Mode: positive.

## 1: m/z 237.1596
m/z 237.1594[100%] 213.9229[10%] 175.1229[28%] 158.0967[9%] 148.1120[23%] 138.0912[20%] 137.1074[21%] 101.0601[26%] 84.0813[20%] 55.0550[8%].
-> Tentative composition C13H21N2O2+. Elutes at 1.3 min.
Peak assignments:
  m/z 55.0550 C4H7+
  m/z 84.0813 C5H10N+
  m/z 101.0601 C5H9O2+
  m/z 137.1074 C8H13N2+
  m/z 138.0912 C8H12NO+ (C5H9NO lost)
  m/z 148.1120 C10H14N+ (C3H7NO2 lost)
  m/z 158.0967 C11H12N+ (C2H9NO2 lost)
  m/z 175.1229 C11H15N2+ (C2H6O2 lost)
  m/z 237.1594 precursor

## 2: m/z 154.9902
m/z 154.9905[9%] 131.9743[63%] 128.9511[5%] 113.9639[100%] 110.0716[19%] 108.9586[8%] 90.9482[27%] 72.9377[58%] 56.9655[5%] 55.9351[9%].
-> Reads as inorganic or metal-containing ion. Elutes at 1.2 min.

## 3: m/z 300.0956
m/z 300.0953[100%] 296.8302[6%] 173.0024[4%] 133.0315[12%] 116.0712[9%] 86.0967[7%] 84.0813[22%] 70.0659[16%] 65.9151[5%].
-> By mass alone: 116.0712 C5H10NO2+, 86.0967 C5H12N+, 84.0813 C5H10N+. Elutes at 1.3 min.

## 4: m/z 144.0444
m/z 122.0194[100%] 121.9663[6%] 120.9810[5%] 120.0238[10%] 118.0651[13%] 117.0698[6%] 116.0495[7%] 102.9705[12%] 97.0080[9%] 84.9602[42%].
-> Tentative composition C9H6NO+. This scan alone may not settle the call. Some main peaks are unassigned, so the spectrum may be mixed. Elutes at 1.4 min.

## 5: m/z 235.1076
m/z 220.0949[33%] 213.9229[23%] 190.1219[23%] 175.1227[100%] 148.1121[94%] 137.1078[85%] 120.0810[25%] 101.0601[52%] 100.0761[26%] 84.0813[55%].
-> Tentative composition C12H15N2O3+. Elutes at 1.3 min.
Peak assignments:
  m/z 84.0813 C5H10N+
  m/z 100.0761 C5H10NO+
  m/z 101.0601 C5H9O2+
  m/z 120.0810 C8H10N+
  m/z 137.1078 C8H13N2+ (C4H2O3 lost)
  m/z 148.1121 C10H14N+ (C2HNO3 lost)

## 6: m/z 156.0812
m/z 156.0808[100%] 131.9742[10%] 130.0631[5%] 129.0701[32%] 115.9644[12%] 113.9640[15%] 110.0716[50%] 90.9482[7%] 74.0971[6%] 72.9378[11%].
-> Tentative composition C11H10N+. Elutes at 1.3 min.

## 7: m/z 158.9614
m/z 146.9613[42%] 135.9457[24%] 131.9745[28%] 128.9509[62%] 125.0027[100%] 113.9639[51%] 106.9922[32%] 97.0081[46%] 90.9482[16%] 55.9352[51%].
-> Reads as inorganic or metal-containing ion. Elutes at 1.4 min.

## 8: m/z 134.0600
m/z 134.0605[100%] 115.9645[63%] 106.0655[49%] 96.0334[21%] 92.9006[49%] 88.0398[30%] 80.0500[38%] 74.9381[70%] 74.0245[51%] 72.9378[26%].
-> Composition C8H8NO+; not identified further. This scan alone may not settle the call. Elutes at 1.4 min.

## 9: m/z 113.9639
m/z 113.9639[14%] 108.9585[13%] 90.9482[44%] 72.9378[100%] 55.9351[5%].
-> Reads as iron adduct ion (FeC2H4NO+). Elutes at 1.5 min.

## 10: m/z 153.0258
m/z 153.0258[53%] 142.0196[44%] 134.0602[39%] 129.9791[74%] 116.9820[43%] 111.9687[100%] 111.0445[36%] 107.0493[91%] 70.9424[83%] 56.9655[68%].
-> Reads as inorganic or metal-containing ion. Elutes at 1.6 min.

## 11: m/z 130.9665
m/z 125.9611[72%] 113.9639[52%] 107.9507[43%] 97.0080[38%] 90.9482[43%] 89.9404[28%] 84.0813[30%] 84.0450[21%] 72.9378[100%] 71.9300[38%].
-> Reads as inorganic or metal-containing ion. Elutes at 1.2 min.

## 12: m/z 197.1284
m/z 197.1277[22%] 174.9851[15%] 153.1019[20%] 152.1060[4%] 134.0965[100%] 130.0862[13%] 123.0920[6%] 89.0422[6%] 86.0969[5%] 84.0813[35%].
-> [M+H]+ of C10H16N2O2; best candidate, uncertain: alpha-Amino-1H-pyrrole-1-hexanoic acid, NC(CCCCn1cccc1)C(=O)O. Class: Carboxylic acids and derivatives. Elutes at 1.3 min.
Structure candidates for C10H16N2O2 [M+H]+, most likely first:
  alpha-Amino-1H-pyrrole-1-hexanoic acid, NC(CCCCn1cccc1)C(=O)O, p=0.70
  other, p=0.30
Peak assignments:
  m/z 84.0813 C5H10N+
  m/z 86.0969 C5H12N+
  m/z 123.0920 C7H11N2+ (C3H6O2 lost)
  m/z 130.0862 C6H12NO2+ (C4H5N lost)
  m/z 134.0965 C9H12N+ (CH5NO2 lost)
  m/z 153.1019 C8H13N2O+ (C2H4O lost)
  m/z 197.1277 precursor

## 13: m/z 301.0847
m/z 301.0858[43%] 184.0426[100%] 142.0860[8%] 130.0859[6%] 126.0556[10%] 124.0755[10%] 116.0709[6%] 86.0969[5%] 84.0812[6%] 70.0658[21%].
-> Tentative composition C12H17N2O5S+. Elutes at 1.6 min.
Peak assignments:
  m/z 70.0658 C4H8N+
  m/z 84.0812 C5H10N+
  m/z 86.0969 C5H12N+
  m/z 116.0709 C5H10NO2+
  m/z 124.0755 C7H10NO+
  m/z 126.0556 C6H8NO2+
  m/z 130.0859 C6H12NO2+
  m/z 142.0860 C7H12NO2+
  m/z 184.0426 C8H10NO2S+
  m/z 301.0858 precursor

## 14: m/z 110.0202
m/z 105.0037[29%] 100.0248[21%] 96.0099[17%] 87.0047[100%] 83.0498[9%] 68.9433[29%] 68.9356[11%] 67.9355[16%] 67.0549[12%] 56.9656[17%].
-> Reads as magnesium adduct ion (MgC2H4N3O+). This scan alone may not settle the call. Elutes at 1.5 min.

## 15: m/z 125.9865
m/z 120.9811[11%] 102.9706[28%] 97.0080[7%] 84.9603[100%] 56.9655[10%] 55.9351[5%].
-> Reads as calcium adduct ion (CaC3H4NO2+). Elutes at 1.3 min.

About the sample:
Sample origin: Rattus norvegicus
Mass spectrometer: Q Exactive
Run details: time: time point 1; strain: Sprague Dawley; material: feces; extract: methanol-water methanol-water (1:1); treatment: prebiotic diet (GOS and polydextrose); latitude and longitude as deposited: 42.06 N, 87.67 W; method: C18 reverse phase, positive mode, Q Exactive
Data set: ONR Primary - Stool and Plasma
Repository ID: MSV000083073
